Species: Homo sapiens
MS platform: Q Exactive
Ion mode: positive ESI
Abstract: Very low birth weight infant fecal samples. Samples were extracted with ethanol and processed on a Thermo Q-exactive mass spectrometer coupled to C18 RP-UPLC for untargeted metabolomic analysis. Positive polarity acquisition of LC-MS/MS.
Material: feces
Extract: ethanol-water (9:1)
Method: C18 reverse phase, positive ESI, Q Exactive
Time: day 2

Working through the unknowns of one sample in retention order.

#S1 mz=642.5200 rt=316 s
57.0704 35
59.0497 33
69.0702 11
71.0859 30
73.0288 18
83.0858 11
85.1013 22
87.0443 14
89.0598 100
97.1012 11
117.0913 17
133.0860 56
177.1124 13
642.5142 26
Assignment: Small ions: 117.0913 C6H13O2+, 97.1012 C7H13+, 89.0598 C4H9O2+, 87.0443 C4H7O2+, 85.1013 C6H13+, 83.0858 C6H11+, 73.0288 C3H5O2+, 71.0859 C5H11+, 69.0702 C5H9+, 59.0497 C3H7O+, 57.0704 C4H9+.

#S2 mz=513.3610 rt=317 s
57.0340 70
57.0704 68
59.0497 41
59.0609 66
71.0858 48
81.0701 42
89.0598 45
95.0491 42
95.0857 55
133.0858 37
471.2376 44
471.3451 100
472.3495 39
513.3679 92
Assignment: Small ions: 95.0857 C7H11+, 89.0598 C4H9O2+, 81.0701 C6H9+, 71.0858 C5H11+, 59.0609 C2H7N2+, 59.0497 C3H7O+, 57.0704 C4H9+, 57.0340 C3H5O+.

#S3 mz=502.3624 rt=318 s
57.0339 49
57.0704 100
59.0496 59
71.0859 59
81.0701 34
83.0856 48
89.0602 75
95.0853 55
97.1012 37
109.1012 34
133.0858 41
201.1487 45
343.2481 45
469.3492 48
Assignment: Small ions: 109.1012 C8H13+, 97.1012 C7H13+, 95.0853 C7H11+, 89.0602 C4H9O2+, 83.0856 C6H11+, 81.0701 C6H9+, 71.0859 C5H11+, 59.0496 C3H7O+, 57.0704 C4H9+, 57.0339 C3H5O+.
